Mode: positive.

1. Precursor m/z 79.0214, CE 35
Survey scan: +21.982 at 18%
m/z 53.0330; 0.058 / 56.1013; 0.058 / 61.0108; 0.186 [C2H5S+] / 62.9901; 0.074 [CH3OS+] / 63.9981; 1.000 / 70.2430; 0.054 / 79.0217; 0.685 [C2H7OS+ precursor]
Assignment: Best structure, with high confidence: Dimethyl sulfoxide, C[S+](C)[O-] (C2H6OS, [M+H]+). Estimated probability 0.91. tR 4.8 min.
Ranked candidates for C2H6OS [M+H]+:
Dimethyl sulfoxide, C[S+](C)[O-]: 91%
something else: 9%

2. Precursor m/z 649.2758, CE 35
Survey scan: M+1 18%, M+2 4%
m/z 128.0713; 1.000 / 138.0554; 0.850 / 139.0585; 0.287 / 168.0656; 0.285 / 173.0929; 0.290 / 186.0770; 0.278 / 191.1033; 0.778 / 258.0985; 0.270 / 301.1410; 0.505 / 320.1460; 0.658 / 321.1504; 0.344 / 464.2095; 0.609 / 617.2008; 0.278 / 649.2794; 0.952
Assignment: C26H42N5O14+; most likely C26H41N5O14 as [M+H]+. No structure assigned. The selected precursor is its M+1 isotope peak. Estimated probability 0.74. tR 4.8 min.

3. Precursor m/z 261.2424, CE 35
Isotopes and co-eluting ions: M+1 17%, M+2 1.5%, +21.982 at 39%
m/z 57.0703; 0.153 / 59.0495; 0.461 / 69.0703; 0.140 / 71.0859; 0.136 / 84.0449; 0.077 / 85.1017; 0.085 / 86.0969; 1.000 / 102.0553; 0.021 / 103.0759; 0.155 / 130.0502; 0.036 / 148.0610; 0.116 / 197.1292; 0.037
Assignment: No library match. Formula: undetermined. By mass alone: 103.0759 C5H11O2+, 85.1017 C6H13+, 71.0859 C5H11+, 59.0495 C3H7O+, 57.0703 C4H9+. tR 4.8 min.

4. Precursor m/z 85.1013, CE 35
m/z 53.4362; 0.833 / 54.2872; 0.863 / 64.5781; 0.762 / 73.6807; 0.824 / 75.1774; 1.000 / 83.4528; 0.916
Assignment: Ion formula C6H13+; adduct and structure open. A better scan would help confirm this. Much of the strong signal is not assigned to this ion. The spectrum may be mixed. tR 4.7 min.

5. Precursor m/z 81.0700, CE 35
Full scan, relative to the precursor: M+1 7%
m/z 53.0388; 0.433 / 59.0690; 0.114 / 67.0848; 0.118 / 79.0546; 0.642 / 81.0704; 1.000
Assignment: Ion formula probably C6H9+. Possibly formed in the source. tR 4.7 min.

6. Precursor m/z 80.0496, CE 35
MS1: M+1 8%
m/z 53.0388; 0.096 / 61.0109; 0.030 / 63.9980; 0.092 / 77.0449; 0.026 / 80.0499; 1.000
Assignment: Ion formula probably C5H6N+. tR 4.7 min.

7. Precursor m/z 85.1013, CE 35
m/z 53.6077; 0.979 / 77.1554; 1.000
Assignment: Ion formula C6H13+; adduct and structure open. A better scan would help confirm this. Much of the strong signal is not assigned to this ion. The spectrum may be mixed. tR 4.8 min.

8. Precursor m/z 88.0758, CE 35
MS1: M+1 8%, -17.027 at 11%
m/z 57.9584; 0.081 / 70.0654; 0.309 [C4H8N+] / 72.0048; 0.081 / 88.0761; 1.000 [C4H10NO+ precursor]
Assignment: C4H10NO+; most likely C4H9NO as [M+H]+. No structure assigned. Estimated probability 0.77. tR 4.7 min.
Ranked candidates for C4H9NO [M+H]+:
2-(1-Aziridinyl)ethanol, OCCN1CC1: 31%
2-aminobut-3-en-2-ol, C=CC(C)(N)O: 4%
(1-methylaziridin-2-yl)methanol, CN1CC1CO: 4%
something else: 61%

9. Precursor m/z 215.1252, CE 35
m/z 57.0703; 0.118 / 67.0544; 0.134 / 72.0447; 0.309 [C3H6NO+] / 72.0811; 0.141 [C4H10N+] / 81.0702; 0.132 / 88.0398; 0.106 [C3H6NO2+] / 95.0860; 0.156 / 116.0711; 0.219 / 134.0280; 0.111 / 139.0733; 0.917 / 146.9267; 0.117 / 151.0729; 0.279 / 169.0611; 0.116 [C5H7N5O2+•] / 215.1263; 1.000 [C7H15N6O2+ precursor]
Assignment: C7H15N6O2+; most likely C7H14N6O2 as [M+H]+. No structure assigned. This spectrum alone may not be enough to confirm it. Estimated probability 0.70. The spectrum may be mixed. tR 4.7 min.
Ranked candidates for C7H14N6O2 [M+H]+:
2-N,2-N-bis(methoxymethyl)-1,3,5-triazine-2,4,6-triamine, COCN(COC)c1nc(N)nc(N)n1: 30%
2-N,4-N-bis(methoxymethyl)-1,3,5-triazine-2,4,6-triamine, COCNc1nc(N)nc(NCOC)n1: 21%
something else: 49%

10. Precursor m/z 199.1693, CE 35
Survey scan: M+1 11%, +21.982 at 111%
m/z 55.0546; 0.174 [C4H7+] / 57.0702; 0.049 [C4H9+] / 69.0703; 1.000 [C5H9+] / 71.0494; 0.036 / 74.0967; 0.081 / 83.0858; 0.055 [C6H11+] / 93.0704; 0.025 / 95.0858; 0.026 / 104.9486; 0.029 / 111.1174; 0.350 [C8H15+] / 149.8615; 0.028 / 152.9698; 0.030 / 174.9856; 0.043 / 184.9697; 0.056
Assignment: C12H23O2+; most likely C12H22O2 as [M+H]+. No structure assigned. Estimated probability 0.87. tR 4.8 min.

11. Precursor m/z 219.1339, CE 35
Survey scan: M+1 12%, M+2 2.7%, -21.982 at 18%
m/z 59.0494; 0.061 [C3H7O+] / 60.0448; 1.000 [C2H6NO+] / 66.9631; 0.046 / 69.0701; 0.064 [C5H9+] / 86.0969; 0.695 [C5H12N+] / 132.1025; 0.459 [C6H14NO2+] / 173.1292; 0.229 [C8H17N2O2+] / 205.0121; 0.056
Assignment: Tentatively Serylleucine, CC(C)CC(NC(=O)C(N)CO)C(=O)O or a related isomer (C9H18N2O4, [M+H]+). Likely class: Carboxylic acids and derivatives. Estimated probability 0.65. tR 4.7 min.
Ranked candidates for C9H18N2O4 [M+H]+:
Serylleucine, CC(C)CC(NC(=O)C(N)CO)C(=O)O: 65%
Ser-Ile, CCC(C)C(NC(=O)C(N)CO)C(=O)O: 5%
something else: 30%

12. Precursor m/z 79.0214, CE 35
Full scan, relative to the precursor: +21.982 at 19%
m/z 61.0109; 0.209 [C2H5S+] / 63.9981; 1.000 / 73.3822; 0.059 / 79.0217; 0.729 [C2H7OS+ precursor]
Assignment: Best structure, with high confidence: Dimethyl sulfoxide, C[S+](C)[O-] (C2H6OS, [M+H]+). Estimated probability 0.90. tR 4.7 min.
Ranked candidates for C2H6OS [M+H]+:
Dimethyl sulfoxide, C[S+](C)[O-]: 90%
something else: 10%

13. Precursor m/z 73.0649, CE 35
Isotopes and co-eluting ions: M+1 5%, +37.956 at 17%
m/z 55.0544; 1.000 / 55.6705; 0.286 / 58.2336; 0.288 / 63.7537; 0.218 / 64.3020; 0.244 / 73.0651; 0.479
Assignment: Ion formula C4H9O+; adduct and structure open. A better scan would help confirm this. tR 4.8 min.

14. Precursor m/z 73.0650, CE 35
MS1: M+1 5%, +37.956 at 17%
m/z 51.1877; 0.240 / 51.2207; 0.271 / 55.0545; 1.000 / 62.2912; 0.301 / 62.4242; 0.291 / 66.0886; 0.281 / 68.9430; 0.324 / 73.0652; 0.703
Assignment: Ion formula C4H9O+; adduct and structure open. Much of the strong signal is not assigned to this ion. tR 4.7 min.

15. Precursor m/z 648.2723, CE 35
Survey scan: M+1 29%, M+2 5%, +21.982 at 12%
m/z 126.0553; 0.135 [C6H8NO2+] / 128.0711; 1.000 [C6H10NO2+] / 138.0555; 0.859 [C7H8NO2+] / 144.0662; 0.160 [C6H10NO3+] / 168.0661; 0.309 [C8H10NO3+] / 173.0928; 0.345 [C7H13N2O3+] / 186.0766; 0.189 [C8H12NO4+] / 191.1033; 0.949 [C7H15N2O4+] / 257.1144; 0.184 [C11H17N2O5+] / 301.1408; 0.330 [C13H21N2O6+] / 320.1463; 0.840 [C12H22N3O7+] / 329.1350; 0.162 / 463.2048; 0.508 / 648.2750; 0.896 [C26H42N5O14+ precursor]
Assignment: C26H42N5O14+; most likely C26H41N5O14 as [M+H]+. No structure assigned. Estimated probability 0.80. tR 4.8 min.
Ranked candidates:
CC(=O)NC1C2OCC(O2)C(O)C1OC(C)C(=O)NC(C)C(=O)NC(CCC(=O)NC(CCCC(N)C(=O)O)C(=O)O)C(=O)O as [M+H]+: 21%
CC(=O)NC1C(O)OC(CO)C(O)C1OC(C)C(=O)NC(C)C(=O)NC(CCC(=O)NC(CCCC(N)C(=O)O)C(=O)O)C(=O)O as [M+H-H2O]+: 13%
something else: 66%

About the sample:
Sample origin: Vibrio cholerae
Mass spectrometer: Thermo Fusion Orbitrap
This injection: strain: N16961 background; material: bacterial cells; method: rp pos; sample source: Bacterial origin; factor: mutanat
Dataset: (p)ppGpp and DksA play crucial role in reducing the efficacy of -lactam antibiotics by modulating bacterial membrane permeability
